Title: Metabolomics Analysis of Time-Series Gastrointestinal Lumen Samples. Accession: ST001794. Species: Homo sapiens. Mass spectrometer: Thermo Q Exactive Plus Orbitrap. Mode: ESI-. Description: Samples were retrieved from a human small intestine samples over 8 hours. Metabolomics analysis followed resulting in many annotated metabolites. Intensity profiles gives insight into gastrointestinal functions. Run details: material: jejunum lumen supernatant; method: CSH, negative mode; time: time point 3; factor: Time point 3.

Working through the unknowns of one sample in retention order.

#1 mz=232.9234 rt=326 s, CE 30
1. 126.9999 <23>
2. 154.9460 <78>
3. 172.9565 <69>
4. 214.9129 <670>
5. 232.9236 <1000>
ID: Likely inorganic or metal-containing ion.

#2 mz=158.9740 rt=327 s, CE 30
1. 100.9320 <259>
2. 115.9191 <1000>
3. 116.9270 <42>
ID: Likely inorganic or metal-containing ion.

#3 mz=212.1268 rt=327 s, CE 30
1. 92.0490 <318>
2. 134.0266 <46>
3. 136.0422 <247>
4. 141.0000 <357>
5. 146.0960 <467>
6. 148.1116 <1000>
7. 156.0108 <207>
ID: Mass differences fit CH2O2 + H2O to 148.1116.

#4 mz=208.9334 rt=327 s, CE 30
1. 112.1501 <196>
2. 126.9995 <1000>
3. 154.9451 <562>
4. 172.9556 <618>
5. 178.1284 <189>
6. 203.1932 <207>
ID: Likely inorganic or metal-containing ion. A better scan would help confirm this.

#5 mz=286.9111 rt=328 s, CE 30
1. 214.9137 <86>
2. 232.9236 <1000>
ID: Likely inorganic or metal-containing ion. A better scan would help confirm this.

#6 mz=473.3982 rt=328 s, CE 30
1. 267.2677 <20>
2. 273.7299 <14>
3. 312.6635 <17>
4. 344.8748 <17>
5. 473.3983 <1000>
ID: Composition C31H53O3-; not identified further.

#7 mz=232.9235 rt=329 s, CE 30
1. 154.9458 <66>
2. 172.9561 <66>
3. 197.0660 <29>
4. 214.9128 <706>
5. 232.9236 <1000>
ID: Likely inorganic or metal-containing ion.

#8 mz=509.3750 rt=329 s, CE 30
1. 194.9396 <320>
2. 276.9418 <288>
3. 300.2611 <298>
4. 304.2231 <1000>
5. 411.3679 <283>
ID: Tentative composition C31H54ClO3-. Another ion of the same compound would help confirm this. Some main peaks are unassigned, so the spectrum may be mixed.

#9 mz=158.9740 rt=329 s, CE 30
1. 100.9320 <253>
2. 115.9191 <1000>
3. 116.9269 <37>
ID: Likely inorganic or metal-containing ion.

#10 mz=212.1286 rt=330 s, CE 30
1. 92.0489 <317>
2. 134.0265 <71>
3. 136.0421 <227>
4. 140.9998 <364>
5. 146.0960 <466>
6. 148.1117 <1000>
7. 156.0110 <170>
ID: Mass differences fit CH2O2 + H2O to 148.1117. The spectrum may be mixed.

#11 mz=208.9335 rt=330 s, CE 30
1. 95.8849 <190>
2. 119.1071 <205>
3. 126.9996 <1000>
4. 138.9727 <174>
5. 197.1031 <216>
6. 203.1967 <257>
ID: Likely inorganic or metal-containing ion. A better scan would help confirm this.

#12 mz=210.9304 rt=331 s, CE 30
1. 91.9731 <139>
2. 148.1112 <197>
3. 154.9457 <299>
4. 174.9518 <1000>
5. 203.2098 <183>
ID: Likely inorganic or metal-containing ion.

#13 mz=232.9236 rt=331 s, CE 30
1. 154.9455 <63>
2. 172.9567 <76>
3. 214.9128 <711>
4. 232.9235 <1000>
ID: Likely inorganic or metal-containing ion.

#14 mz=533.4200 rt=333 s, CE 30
1. 190.9064 <146>
2. 304.1909 <208>
3. 304.2245 <267>
4. 473.3992 <1000> "C31H53O3- (C2H4O2 lost)"
ID: Tentative composition C33H57O5-.
Chance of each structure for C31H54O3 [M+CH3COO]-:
  hexadecyl 3,5-ditert-butyl-4-hydroxybenzoate, CCCCCCCCCCCCCCCCOC(=O)c1cc(C(C)(C)C)c(O)c(C(C)(C)C)c1: 11%
  2-[3-(4-hydroxyphenyl)propyl]docosanoic acid, CCCCCCCCCCCCCCCCCCCCC(CCCc1ccc(O)cc1)C(=O)O: 4%
  none of these: 85%

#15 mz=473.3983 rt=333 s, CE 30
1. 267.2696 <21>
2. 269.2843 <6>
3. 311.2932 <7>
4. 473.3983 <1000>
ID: Likely formula C31H54O3 ([M-H]-, ion C31H53O3-).

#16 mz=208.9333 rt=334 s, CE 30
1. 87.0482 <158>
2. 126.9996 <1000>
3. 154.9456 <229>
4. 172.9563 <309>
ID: Likely inorganic or metal-containing ion. A better scan would help confirm this.

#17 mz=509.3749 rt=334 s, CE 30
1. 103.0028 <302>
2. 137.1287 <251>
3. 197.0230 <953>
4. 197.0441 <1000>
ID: Composition C31H54ClO3-; not identified further. Another ion of the same compound would help confirm this. Some main peaks are unassigned, so the spectrum may be mixed.

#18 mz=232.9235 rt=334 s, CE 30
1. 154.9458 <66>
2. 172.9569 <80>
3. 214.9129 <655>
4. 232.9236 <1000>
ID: Likely inorganic or metal-containing ion.

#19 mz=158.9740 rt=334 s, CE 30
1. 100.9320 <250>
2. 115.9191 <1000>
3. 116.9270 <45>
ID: Likely inorganic or metal-containing ion.

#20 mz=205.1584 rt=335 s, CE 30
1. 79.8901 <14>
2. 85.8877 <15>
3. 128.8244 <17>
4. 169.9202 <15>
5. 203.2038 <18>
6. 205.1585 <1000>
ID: Tentative composition C14H21O-. Possibly formed in the source.

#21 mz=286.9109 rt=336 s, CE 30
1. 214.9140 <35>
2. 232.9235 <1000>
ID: Likely inorganic or metal-containing ion.

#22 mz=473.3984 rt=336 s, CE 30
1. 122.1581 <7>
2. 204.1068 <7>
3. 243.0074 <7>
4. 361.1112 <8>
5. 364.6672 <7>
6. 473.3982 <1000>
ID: Tentative composition C31H53O3-. Another ion of the same compound would help confirm this.

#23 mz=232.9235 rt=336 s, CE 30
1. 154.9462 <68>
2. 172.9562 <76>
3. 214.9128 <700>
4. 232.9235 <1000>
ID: Likely inorganic or metal-containing ion.

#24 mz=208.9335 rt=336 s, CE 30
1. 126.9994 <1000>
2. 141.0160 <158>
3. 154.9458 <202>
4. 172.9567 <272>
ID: Likely inorganic or metal-containing ion. A better scan would help confirm this.

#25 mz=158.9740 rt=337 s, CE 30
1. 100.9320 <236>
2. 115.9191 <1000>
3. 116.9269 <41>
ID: Likely inorganic or metal-containing ion.

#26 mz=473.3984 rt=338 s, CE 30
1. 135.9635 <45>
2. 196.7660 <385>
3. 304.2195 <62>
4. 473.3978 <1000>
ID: Composition C31H53O3-; not identified further. A better scan would help confirm this.

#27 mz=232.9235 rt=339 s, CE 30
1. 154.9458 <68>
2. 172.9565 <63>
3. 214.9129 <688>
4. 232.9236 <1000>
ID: Likely inorganic or metal-containing ion.

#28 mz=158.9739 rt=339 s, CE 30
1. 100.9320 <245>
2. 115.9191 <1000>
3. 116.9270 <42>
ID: Likely inorganic or metal-containing ion.

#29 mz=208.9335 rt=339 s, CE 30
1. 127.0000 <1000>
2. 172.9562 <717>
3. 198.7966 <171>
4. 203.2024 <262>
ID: Likely inorganic or metal-containing ion. A better scan would help confirm this.
